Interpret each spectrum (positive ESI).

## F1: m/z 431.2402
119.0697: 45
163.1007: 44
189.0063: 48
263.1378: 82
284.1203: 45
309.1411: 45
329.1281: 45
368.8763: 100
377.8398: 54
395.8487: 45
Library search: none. No confident formula. Small ions: 119.0697 C5H11O3+. Observed at 2.3 min.

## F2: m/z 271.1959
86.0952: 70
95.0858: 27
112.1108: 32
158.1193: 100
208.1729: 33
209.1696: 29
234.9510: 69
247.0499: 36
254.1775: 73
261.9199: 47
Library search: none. No confident formula. Small ions: 112.1108 C7H14N+, 86.0952 C5H12N+. Commonly read as 86.0952 (leucine or isoleucine immonium), though other structures fit. Observed at 2.4 min.

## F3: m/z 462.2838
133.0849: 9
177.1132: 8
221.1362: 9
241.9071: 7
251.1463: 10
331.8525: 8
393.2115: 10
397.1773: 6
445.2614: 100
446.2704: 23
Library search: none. Tentative formulas, best first: C26H40NO6+ (65% of fragment height). Observed at 2.5 min.

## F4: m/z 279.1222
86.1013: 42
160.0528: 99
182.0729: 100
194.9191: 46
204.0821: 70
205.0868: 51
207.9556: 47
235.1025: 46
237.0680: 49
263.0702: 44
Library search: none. No confident formula. Observed at 2.5 min.

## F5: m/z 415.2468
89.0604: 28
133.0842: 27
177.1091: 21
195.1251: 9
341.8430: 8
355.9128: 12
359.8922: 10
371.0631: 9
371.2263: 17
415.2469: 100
Ion formula probably C18H40O8P+. The call may need more than this one scan. Observed at 2.6 min.

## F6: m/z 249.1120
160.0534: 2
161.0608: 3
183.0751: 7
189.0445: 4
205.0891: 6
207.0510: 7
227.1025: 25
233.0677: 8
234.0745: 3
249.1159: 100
Reads as calcium adduct ion (CaC9H20N3ONa+). Observed at 2.7 min.

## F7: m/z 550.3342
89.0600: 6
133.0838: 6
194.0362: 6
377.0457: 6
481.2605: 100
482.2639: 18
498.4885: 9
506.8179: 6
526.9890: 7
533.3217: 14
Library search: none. No confident formula. Small ions: 89.0600 C4H9O2+. Observed at 2.7 min.

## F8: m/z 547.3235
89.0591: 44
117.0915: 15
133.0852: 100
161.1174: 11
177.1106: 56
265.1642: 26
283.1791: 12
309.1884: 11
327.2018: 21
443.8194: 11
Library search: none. Tentative formulas, best first: C26H47N2O10+ (70% of fragment height). Small ions: 89.0591 C4H9O2+. Commonly read as 89.0591 (polyethylene glycol unit), though other structures fit. Observed at 2.9 min.

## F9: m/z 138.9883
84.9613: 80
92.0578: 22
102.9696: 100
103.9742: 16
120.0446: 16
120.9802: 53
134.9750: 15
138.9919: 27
Reads as inorganic or metal-containing ion. A better scan would help confirm this. Observed at 2.9 min.

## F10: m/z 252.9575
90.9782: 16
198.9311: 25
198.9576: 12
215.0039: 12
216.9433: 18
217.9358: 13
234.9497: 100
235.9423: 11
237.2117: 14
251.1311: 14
Reads as inorganic or metal-containing ion. A better scan would help confirm this. Observed at 2.9 min.

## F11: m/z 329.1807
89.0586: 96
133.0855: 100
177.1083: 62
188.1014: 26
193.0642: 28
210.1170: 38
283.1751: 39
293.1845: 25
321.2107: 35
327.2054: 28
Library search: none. No confident formula. Precursor loses CH2O2 to 283.1751. Small ions: 89.0586 C4H9O2+. Commonly read as 89.0586 (polyethylene glycol unit), though other structures fit. Observed at 3.0 min.

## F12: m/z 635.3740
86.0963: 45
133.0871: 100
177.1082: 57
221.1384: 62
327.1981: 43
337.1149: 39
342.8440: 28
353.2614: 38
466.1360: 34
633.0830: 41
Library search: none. No confident formula. Small ions: 86.0963 C5H12N+. Commonly read as 86.0963 (leucine or isoleucine immonium), though other structures fit. Observed at 3.0 min.

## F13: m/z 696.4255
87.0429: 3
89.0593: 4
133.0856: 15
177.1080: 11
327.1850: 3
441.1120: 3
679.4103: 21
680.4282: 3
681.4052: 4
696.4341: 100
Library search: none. No confident formula. Small ions: 89.0593 C4H9O2+, 87.0429 C4H7O2+. Commonly read as 89.0593 (polyethylene glycol unit), though other structures fit. Observed at 3.1 min.

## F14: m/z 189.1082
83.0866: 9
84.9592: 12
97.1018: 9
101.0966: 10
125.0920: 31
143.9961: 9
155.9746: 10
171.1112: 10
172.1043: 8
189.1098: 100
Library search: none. No confident formula. Precursor loses CH2O2 + H2O to 125.0920. Small ions: 97.1018 C7H13+, 83.0866 C6H11+. Observed at 3.1 min.

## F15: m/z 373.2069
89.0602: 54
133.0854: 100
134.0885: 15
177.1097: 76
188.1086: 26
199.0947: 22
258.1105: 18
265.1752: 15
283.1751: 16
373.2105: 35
Ion formula probably C15H33O10+. A better scan would help confirm this. Observed at 3.2 min.

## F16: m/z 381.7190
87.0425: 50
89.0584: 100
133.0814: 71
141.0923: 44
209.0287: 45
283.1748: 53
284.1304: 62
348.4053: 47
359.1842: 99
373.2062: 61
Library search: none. No confident formula. Small ions: 89.0584 C4H9O2+, 87.0425 C4H7O2+. Commonly read as 89.0584 (polyethylene glycol unit), though other structures fit. Observed at 3.2 min.

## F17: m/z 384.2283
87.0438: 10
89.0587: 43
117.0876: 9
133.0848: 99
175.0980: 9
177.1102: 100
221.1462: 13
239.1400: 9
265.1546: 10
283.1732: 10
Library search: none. No confident formula. Small ions: 89.0587 C4H9O2+, 87.0438 C4H7O2+. Commonly read as 89.0587 (polyethylene glycol unit), though other structures fit. Observed at 3.2 min.

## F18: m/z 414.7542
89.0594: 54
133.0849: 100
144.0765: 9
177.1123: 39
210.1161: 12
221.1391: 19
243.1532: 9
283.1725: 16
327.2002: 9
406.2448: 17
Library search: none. No confident formula. Small ions: 89.0594 C4H9O2+. Commonly read as 89.0594 (polyethylene glycol unit), though other structures fit. Observed at 3.3 min.

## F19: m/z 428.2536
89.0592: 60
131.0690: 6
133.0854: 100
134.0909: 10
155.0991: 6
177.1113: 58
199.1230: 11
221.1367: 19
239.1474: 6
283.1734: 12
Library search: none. No confident formula. Small ions: 89.0592 C4H9O2+. Commonly read as 89.0592 (polyethylene glycol unit), though other structures fit. Observed at 3.3 min.

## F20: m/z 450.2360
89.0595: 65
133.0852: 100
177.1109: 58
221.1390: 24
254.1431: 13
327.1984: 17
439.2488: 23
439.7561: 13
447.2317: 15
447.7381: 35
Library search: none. No confident formula. Small ions: 89.0595 C4H9O2+. Commonly read as 89.0595 (polyethylene glycol unit), though other structures fit. Observed at 3.3 min.

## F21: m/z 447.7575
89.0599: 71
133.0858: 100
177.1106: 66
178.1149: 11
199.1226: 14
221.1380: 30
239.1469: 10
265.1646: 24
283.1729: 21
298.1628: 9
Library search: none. No confident formula. Small ions: 89.0599 C4H9O2+. Commonly read as 89.0599 (polyethylene glycol unit), though other structures fit. Observed at 3.3 min.

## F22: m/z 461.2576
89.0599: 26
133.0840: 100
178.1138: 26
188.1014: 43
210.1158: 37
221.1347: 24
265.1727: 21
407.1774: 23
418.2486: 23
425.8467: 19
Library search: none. No confident formula. Precursor loses HNCO to 418.2486. Small ions: 89.0599 C4H9O2+. Commonly read as 89.0599 (polyethylene glycol unit), though other structures fit. Observed at 3.4 min.

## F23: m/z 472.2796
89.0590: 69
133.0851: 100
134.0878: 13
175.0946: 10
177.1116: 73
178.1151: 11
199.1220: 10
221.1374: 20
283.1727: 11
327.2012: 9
Ion formula probably C20H42NO11+. A better scan would help confirm this. Observed at 3.4 min.
Peak formulas, by exact mass: 327.2012 = C14H31O8+; 283.1727 = C12H27O7+; 221.1374 = C10H21O5+; 177.1116 = C8H17O4+; 175.0946 = C8H15O4+; 133.0851 = C6H13O3+; 89.0590 = C4H9O2+

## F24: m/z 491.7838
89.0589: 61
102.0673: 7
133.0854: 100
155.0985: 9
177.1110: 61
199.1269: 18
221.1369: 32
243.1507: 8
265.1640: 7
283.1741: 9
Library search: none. No confident formula. Small ions: 89.0589 C4H9O2+. Commonly read as 89.0589 (polyethylene glycol unit), though other structures fit. Observed at 3.4 min.

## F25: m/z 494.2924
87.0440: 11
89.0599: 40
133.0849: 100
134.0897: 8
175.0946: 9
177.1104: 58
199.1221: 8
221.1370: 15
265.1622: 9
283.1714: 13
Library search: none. No confident formula. Small ions: 89.0599 C4H9O2+, 87.0440 C4H7O2+. Commonly read as 89.0599 (polyethylene glycol unit), though other structures fit. Observed at 3.4 min.

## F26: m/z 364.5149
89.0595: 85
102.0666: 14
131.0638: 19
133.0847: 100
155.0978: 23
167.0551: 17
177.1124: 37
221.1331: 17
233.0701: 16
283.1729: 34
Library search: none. No confident formula. Small ions: 89.0595 C4H9O2+. Commonly read as 89.0595 (polyethylene glycol unit), though other structures fit. Observed at 3.5 min.

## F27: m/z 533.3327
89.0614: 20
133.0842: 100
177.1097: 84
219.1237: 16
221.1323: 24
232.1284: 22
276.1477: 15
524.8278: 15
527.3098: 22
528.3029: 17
Ion formula probably C27H49O10+. The call may need more than this one scan. Some main peaks are unassigned, so the spectrum may be mixed. Observed at 3.5 min.

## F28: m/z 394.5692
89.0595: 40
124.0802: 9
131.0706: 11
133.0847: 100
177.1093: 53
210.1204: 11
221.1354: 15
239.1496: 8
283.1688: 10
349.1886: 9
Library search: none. No confident formula. Small ions: 89.0595 C4H9O2+. Commonly read as 89.0595 (polyethylene glycol unit), though other structures fit. Observed at 3.6 min.

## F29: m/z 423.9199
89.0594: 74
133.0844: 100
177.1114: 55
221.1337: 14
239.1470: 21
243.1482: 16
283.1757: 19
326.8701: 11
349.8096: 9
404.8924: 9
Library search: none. No confident formula. Small ions: 89.0594 C4H9O2+. Commonly read as 89.0594 (polyethylene glycol unit), though other structures fit. Observed at 3.7 min.

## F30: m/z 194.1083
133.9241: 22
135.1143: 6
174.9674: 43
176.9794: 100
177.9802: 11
Reads as inorganic or metal-containing ion. A better scan would help confirm this. Observed at 4.2 min.

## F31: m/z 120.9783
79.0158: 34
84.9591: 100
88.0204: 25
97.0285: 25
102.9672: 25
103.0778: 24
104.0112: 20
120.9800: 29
Reads as inorganic or metal-containing ion. A better scan would help confirm this. Observed at 4.2 min.

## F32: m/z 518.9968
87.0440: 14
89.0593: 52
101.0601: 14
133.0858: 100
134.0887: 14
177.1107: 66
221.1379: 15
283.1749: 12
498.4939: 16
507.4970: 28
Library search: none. No confident formula. Small ions: 89.0593 C4H9O2+, 87.0440 C4H7O2+. Commonly read as 89.0593 (polyethylene glycol unit), though other structures fit. Observed at 4.2 min.

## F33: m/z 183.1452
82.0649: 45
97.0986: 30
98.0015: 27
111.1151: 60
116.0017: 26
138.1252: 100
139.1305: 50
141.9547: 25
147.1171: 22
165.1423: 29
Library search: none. No confident formula. Precursor loses CH3NO to 138.1252. Observed at 4.2 min.

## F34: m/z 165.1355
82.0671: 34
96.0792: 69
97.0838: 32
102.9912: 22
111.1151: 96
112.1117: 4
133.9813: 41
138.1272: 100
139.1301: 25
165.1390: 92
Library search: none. No confident formula. Small ions: 111.1151 C8H15+. Observed at 4.2 min.

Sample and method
Species: Homo sapiens
MS platform: maXis
Study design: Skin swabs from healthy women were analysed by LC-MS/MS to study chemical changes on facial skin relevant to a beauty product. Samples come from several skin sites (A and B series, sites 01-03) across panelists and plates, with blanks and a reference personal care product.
Run details: clinical group: healthy; material: facial skin swab; extract: ethanol-water 1:1; method: C18 reverse phase, ESI positive, maXis
Study: Shiseido skin samples
